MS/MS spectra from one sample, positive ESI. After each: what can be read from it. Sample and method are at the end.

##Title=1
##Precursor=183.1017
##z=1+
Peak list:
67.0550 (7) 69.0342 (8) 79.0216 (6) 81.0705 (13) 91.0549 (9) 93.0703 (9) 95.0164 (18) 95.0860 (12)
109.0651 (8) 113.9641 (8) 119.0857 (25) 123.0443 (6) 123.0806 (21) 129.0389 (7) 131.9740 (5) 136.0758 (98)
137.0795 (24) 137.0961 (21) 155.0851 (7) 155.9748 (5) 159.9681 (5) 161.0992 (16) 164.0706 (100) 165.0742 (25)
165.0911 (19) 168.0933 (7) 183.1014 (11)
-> Best ion formula, uncertain: C10H15O3+. Much of the strong signal is not assigned to this ion. Observed at 3.4 min.

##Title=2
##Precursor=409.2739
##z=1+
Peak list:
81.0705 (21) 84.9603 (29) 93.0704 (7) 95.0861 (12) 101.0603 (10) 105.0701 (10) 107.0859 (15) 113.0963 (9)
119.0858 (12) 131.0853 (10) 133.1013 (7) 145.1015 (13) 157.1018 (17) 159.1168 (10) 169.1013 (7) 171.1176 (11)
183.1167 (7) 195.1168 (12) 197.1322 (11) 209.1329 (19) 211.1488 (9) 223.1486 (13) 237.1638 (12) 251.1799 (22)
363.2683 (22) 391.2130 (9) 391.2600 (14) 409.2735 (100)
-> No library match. Formula: undetermined. Precursor loses CH2O2 to 363.2683. By mass alone: 171.1176 C13H15+, 169.1013 C13H13+, 159.1168 C12H15+, 157.1018 C12H13+, 145.1015 C11H13+, 133.1013 C10H13+, 131.0853 C10H11+, 119.0858 C9H11+, 113.0963 C7H13O+, 107.0859 C8H11+, 105.0701 C8H9+, 101.0603 C5H9O2+, 95.0861 C7H11+, 93.0704 C7H9+, 81.0705 C6H9+. Observed at 3.5 min.

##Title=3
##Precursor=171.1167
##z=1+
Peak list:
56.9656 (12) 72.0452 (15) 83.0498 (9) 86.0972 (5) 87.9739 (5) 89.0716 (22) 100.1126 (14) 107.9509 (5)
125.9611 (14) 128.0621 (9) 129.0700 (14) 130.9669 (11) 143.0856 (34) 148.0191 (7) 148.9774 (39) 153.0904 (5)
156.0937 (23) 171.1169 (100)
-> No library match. Formula: undetermined. Precursor loses C2H4 to 143.0856, C3H6 to 129.0700. By mass alone: 143.0856 C11H11+, 129.0700 C10H9+. Observed at 3.5 min.

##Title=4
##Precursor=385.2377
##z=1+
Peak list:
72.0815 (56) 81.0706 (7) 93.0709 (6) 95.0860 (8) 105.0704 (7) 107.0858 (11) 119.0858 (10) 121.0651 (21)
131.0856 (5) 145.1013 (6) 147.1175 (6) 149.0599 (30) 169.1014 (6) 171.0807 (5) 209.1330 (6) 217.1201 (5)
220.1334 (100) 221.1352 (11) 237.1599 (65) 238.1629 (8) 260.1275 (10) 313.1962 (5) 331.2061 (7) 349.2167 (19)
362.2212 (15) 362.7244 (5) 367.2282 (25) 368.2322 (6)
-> The ion is C24H33O4+. This scan alone may not settle the call. Much of the strong signal is not assigned to this ion. Observed at 3.5 min.

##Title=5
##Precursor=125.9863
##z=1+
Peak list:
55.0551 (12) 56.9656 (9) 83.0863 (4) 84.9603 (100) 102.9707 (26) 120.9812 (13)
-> Probably not a sample metabolite as such: calcium adduct ion, CaC3H4NO2+. Observed at 3.5 min.

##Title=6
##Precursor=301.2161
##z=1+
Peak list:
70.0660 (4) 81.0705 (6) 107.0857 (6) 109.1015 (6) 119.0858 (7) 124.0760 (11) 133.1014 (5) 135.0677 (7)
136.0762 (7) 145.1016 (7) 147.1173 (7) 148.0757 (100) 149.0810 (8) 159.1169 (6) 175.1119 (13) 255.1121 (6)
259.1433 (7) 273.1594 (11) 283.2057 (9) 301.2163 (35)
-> The ion is C20H29O2+. Much of the strong signal is not assigned to this ion. Observed at 3.5 min.

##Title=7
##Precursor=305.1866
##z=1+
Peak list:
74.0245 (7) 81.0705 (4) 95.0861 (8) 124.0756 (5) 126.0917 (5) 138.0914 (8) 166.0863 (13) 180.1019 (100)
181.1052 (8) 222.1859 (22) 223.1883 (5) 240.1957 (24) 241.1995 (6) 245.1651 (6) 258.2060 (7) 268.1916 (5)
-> The ion is C17H25N2O3+. This scan alone may not settle the call. Observed at 3.6 min.
Peak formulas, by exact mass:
  245.1651: C15H21N2O+ (C2H4O2 lost)
  222.1859: C14H24NO+ (C3HNO2 lost)
  180.1019: C10H14NO2+ (C7H11NO lost)
  166.0863: C9H12NO2+ (C8H13NO lost)
  138.0914: C8H12NO+ (C9H13NO2 lost)
  126.0917: C7H12NO+ (C10H13NO2 lost)
  124.0756: C7H10NO+ (C10H15NO2 lost)
  95.0861: C7H11+
  81.0705: C6H9+
  74.0245: C2H4NO2+

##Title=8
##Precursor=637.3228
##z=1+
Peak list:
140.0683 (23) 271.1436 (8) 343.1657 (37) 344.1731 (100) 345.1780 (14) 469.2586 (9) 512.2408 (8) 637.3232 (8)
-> Ion C34H45N4O8+, likely [2M+H]+ of C17H22N2O4; structure open. This ion alone may not settle the call. Observed at 3.6 min.
Peak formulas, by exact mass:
  637.3232: C34H45N4O8+ precursor
  512.2408: C27H34N3O7+ (C7H11NO lost)
  469.2586: C28H37O6+ (C6H8N4O2 lost)
  344.1731: C19H24N2O4+•
  343.1657: C19H23N2O4+
  271.1436: C16H19N2O2+

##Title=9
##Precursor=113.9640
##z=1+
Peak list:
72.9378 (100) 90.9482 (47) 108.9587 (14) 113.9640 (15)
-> Probably not a sample metabolite as such: iron adduct ion, FeC2H4NO+. Observed at 3.6 min.

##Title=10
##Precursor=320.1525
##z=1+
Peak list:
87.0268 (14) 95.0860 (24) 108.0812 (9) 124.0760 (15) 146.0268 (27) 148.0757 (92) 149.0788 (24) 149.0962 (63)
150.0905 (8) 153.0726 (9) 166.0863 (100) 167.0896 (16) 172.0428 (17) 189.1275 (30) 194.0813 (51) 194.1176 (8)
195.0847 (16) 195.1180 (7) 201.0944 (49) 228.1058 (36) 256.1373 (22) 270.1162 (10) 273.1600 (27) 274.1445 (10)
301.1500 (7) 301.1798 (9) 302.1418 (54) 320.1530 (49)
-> Best ion formula, uncertain: C14H26NO5S+. Observed at 3.6 min.
Peak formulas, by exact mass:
  320.1530: C14H26NO5S+ precursor
  302.1418: C14H24NO4S+ (H2O lost)
  270.1162: C13H20NO3S+ (CH6O2 lost)
  256.1373: C13H22NO2S+ (CH2O2 + H2O lost)
  228.1058: C11H18NO2S+ (C3H8O3 lost)
  201.0944: C10H17O2S+ (C4H9NO3 lost)
  194.1176: C11H16NO2+ (C3H10O3S lost)
  189.1275: C13H17O+ (CH9NO4S lost)
  172.0428: C7H10NO2S+ (C7H16O3 lost)
  166.0863: C9H12NO2+ (C5H14O3S lost)
  149.0962: C10H13O+ (C4H13NO4S lost)
  148.0757: C9H10NO+ (C5H16O4S lost)
  146.0268: C5H8NO2S+ (C9H18O3 lost)
  124.0760: C7H10NO+ (C7H16O4S lost)
  108.0812: C7H10N+
  95.0860: C7H11+
  87.0268: C4H7S+

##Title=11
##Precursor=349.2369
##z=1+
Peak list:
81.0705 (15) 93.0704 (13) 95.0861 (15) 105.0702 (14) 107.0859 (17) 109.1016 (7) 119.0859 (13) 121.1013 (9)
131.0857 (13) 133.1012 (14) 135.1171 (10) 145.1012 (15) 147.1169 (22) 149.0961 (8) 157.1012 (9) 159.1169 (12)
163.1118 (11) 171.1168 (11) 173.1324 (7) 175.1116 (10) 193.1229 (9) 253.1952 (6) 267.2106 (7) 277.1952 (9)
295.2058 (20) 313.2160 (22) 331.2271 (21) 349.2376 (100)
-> [M+H]+ of C21H32O4; a weak lead is Alfadolone, CC12CC(=O)C3C(CCC4CC(O)CCC43C)C1CCC2C(=O)CO or something close to it. Observed at 3.6 min.
Peak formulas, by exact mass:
  349.2376: C21H33O4+ precursor
  331.2271: C21H31O3+ (H2O lost)
  313.2160: C21H29O2+ (2 H2O lost)
  295.2058: C21H27O+ (3 H2O lost)
  277.1952: C21H25+ (H8O4 lost)
  267.2106: C20H27+ (CH6O4 lost)
  253.1952: C19H25+ (C2H8O4 lost)
  193.1229: C12H17O2+ (C9H16O2 lost)
  175.1116: C12H15O+ (C9H18O3 lost)
  173.1324: C13H17+ (C8H16O4 lost)
  171.1168: C13H15+ (C8H18O4 lost)
  163.1118: C11H15O+ (C10H18O3 lost)
  159.1169: C12H15+ (C9H18O4 lost)
  157.1012: C12H13+ (C9H20O4 lost)
  149.0961: C10H13O+
  147.1169: C11H15+
  145.1012: C11H13+
  135.1171: C10H15+
  133.1012: C10H13+
  131.0857: C10H11+
  121.1013: C9H13+
  119.0859: C9H11+
  109.1016: C8H13+
  107.0859: C8H11+
  105.0702: C8H9+
  95.0861: C7H11+
  93.0704: C7H9+
  81.0705: C6H9+
Ranked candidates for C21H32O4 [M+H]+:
  Alfadolone, CC12CC(=O)C3C(CCC4CC(O)CCC43C)C1CCC2C(=O)CO: 30%
  CC(=O)C1(O)CCC2C3CCC4CC(O)CCC4(C)C3C(=O)CC21C: 20%
  CC(=O)C1CCC2C3CCC4CC(O)C(O)CC4(C)C3C(=O)CC12C: 7%
  none of these: 43%

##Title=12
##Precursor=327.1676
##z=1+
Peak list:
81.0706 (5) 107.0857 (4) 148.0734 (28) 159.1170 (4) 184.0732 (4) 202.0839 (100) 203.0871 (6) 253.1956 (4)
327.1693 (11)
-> Best ion formula, uncertain: C17H24N2NaO3+. Observed at 3.7 min.
Peak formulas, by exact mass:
  327.1693: C17H24N2NaO3+ precursor
  202.0839: C10H13NNaO2+ (C7H11NO lost)
  184.0732: C10H11NNaO+ (C7H13NO2 lost)
  159.1170: C12H15+ (C5H9N2NaO3 lost)
  148.0734: C7H11NNaO+ (C10H13NO2 lost)
  107.0857: C8H11+
  81.0706: C6H9+

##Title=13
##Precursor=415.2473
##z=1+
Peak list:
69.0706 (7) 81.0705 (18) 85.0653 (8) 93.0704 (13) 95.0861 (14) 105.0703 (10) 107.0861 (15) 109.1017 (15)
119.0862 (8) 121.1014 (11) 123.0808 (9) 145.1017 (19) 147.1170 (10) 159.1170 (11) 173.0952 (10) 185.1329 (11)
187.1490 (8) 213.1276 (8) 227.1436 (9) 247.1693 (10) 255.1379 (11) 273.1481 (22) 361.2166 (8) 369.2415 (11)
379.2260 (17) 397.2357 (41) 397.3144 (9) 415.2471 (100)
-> The ion is C25H35O5+. Observed at 3.7 min.
Peak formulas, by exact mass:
  415.2471: C25H35O5+ precursor
  379.2260: C25H31O3+ (2 H2O lost)
  361.2166: C25H29O2+ (3 H2O lost)
  273.1481: C17H21O3+ (C8H14O2 lost)
  255.1379: C17H19O2+ (C8H16O3 lost)
  247.1693: C16H23O2+ (C9H12O3 lost)
  227.1436: C16H19O+ (C9H16O4 lost)
  213.1276: C15H17O+
  187.1490: C14H19+
  185.1329: C14H17+
  159.1170: C12H15+
  147.1170: C11H15+
  145.1017: C11H13+
  123.0808: C8H11O+
  121.1014: C9H13+
  119.0862: C9H11+
  109.1017: C8H13+
  107.0861: C8H11+
  105.0703: C8H9+
  95.0861: C7H11+
  93.0704: C7H9+
  85.0653: C5H9O+
  81.0705: C6H9+
  69.0706: C5H9+

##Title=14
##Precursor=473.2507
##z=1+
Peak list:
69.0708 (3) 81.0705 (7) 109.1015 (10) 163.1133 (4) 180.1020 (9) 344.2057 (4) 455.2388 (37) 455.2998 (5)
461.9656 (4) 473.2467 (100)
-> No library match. Formula: undetermined. By mass alone: 109.1015 C8H13+, 81.0705 C6H9+. Observed at 3.7 min.

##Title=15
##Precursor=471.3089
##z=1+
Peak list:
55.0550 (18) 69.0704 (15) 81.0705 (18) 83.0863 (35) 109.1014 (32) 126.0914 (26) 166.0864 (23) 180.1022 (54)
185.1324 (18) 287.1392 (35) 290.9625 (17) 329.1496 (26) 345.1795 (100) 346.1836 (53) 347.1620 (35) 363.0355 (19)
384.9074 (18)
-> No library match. Formula: undetermined. By mass alone: 109.1014 C8H13+, 83.0863 C6H11+, 81.0705 C6H9+, 69.0704 C5H9+, 55.0550 C4H7+. Observed at 3.7 min.

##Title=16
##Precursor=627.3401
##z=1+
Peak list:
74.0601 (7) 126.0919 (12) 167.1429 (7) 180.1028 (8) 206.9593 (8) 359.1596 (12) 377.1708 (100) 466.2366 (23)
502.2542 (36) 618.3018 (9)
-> Best ion formula, uncertain: C33H47N4O8+. Observed at 3.7 min.
Peak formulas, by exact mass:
  502.2542: C26H36N3O7+ (C7H11NO lost)
  377.1708: C19H25N2O6+
  359.1596: C19H23N2O5+
  180.1028: C10H14NO2+
  167.1429: C11H19O+
  126.0919: C7H12NO+
  74.0601: C3H8NO+

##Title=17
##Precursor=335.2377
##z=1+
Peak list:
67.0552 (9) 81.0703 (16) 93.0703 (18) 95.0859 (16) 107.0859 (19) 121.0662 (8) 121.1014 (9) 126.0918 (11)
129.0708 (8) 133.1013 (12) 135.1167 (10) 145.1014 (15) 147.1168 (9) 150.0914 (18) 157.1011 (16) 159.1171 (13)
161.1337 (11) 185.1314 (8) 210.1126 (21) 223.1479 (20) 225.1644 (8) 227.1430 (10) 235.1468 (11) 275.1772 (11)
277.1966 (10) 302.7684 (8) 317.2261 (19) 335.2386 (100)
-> Best ion formula, uncertain: C24H31O+. This scan alone may not settle the call. Observed at 3.7 min.
Peak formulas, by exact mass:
  335.2386: C24H31O+ precursor
  317.2261: C24H29+ (H2O lost)
  277.1966: C21H25+ (C3H6O lost)
  227.1430: C16H19O+ (C8H12 lost)
  225.1644: C17H21+ (C7H10O lost)
  223.1479: C17H19+ (C7H12O lost)
  161.1337: C12H17+ (C12H14O lost)
  159.1171: C12H15+ (C12H16O lost)
  157.1011: C12H13+ (C12H18O lost)
  147.1168: C11H15+ (C13H16O lost)
  145.1014: C11H13+ (C13H18O lost)
  135.1167: C10H15+
  133.1013: C10H13+
  129.0708: C10H9+
  121.1014: C9H13+
  107.0859: C8H11+
  95.0859: C7H11+
  93.0703: C7H9+
  81.0703: C6H9+
  67.0552: C5H7+

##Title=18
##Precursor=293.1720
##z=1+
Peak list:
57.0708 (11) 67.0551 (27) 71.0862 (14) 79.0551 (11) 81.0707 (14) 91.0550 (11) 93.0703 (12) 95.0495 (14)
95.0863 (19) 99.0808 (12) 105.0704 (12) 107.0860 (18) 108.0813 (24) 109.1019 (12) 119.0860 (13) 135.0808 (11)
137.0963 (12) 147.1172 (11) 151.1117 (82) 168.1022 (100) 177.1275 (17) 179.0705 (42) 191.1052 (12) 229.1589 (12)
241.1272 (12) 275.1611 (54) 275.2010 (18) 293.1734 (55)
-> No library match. Formula candidates: C12H25N2O6+, score 0.58. The first would be C12H24N2O6 as [M+H]+. If C12H25N2O6+: fragments: 275.1611 C12H23N2O5+, 179.0705 C10H11O3+, 168.1022 C9H14NO2+, 151.1117 C10H15O+, 147.1172 C11H15+, 137.0963 C9H13O+, 135.0808 C9H11O+, 119.0860 C9H11+, 109.1019 C8H13+, 108.0813 C7H10N+, 107.0860 C8H11+, 105.0704 C8H9+, 99.0808 C6H11O+, 95.0863 C7H11+, 95.0495 C6H7O+, 93.0703 C7H9+, 91.0550 C7H7+, 81.0707 C6H9+, 79.0551 C6H7+, 71.0862 C5H11+, 67.0551 C5H7+, 57.0708 C4H9+. Precursor loses H2O to 275.1611. Observed at 3.7 min.

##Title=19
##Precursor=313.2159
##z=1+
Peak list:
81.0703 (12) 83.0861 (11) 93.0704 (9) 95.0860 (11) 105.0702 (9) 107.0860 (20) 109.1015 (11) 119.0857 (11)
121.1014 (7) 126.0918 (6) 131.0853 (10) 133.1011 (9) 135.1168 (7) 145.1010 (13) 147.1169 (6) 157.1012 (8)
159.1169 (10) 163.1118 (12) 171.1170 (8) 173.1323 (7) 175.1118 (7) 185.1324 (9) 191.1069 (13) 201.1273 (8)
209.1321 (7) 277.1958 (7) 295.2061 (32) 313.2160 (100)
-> Ion C21H29O2+, likely [M+H-2H2O]+ of C21H32O4; structure open. Observed at 3.8 min.
Peak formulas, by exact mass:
  313.2160: C21H29O2+ precursor
  295.2061: C21H27O+ (H2O lost)
  277.1958: C21H25+ (2 H2O lost)
  209.1321: C16H17+ (C5H12O2 lost)
  201.1273: C14H17O+ (C7H12O lost)
  191.1069: C12H15O2+ (C9H14 lost)
  185.1324: C14H17+ (C7H12O2 lost)
  175.1118: C12H15O+ (C9H14O lost)
  173.1323: C13H17+ (C8H12O2 lost)
  171.1170: C13H15+ (C8H14O2 lost)
  163.1118: C11H15O+ (C10H14O lost)
  159.1169: C12H15+ (C9H14O2 lost)
  157.1012: C12H13+ (C9H16O2 lost)
  147.1169: C11H15+ (C10H14O2 lost)
  145.1010: C11H13+ (C10H16O2 lost)
  135.1168: C10H15+ (C11H14O2 lost)
  133.1011: C10H13+ (C11H16O2 lost)
  131.0853: C10H11+ (C11H18O2 lost)
  121.1014: C9H13+ (C12H16O2 lost)
  119.0857: C9H11+ (C12H18O2 lost)
  109.1015: C8H13+
  107.0860: C8H11+
  105.0702: C8H9+
  95.0860: C7H11+
  93.0704: C7H9+
  83.0861: C6H11+
  81.0703: C6H9+
Ranked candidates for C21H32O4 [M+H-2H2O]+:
  CC(=O)C1(O)CCC2C3CCC4CC(O)CCC4(C)C3C(=O)CC21C: 27%
  Alfadolone, CC12CC(=O)C3C(CCC4CC(O)CCC43C)C1CCC2C(=O)CO: 23%
  none of these: 50%

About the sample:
Organism or sample type: Rattus norvegicus
MS platform: Q Exactive
Study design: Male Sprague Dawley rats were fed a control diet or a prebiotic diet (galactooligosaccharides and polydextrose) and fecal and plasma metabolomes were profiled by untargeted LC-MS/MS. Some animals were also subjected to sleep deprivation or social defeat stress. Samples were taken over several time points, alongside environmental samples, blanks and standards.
Extract: methanol-water methanol-water (1:1)
Time: time point 4
Strain: Sprague Dawley
Method: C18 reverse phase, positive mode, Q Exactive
Material: feces
Sleep: ad libitum
Latitude and longitude as deposited: 42.06 N, 87.67 W
Treatment: prebiotic diet (GOS and polydextrose)
Data set: ONR Primary - Stool and Plasma
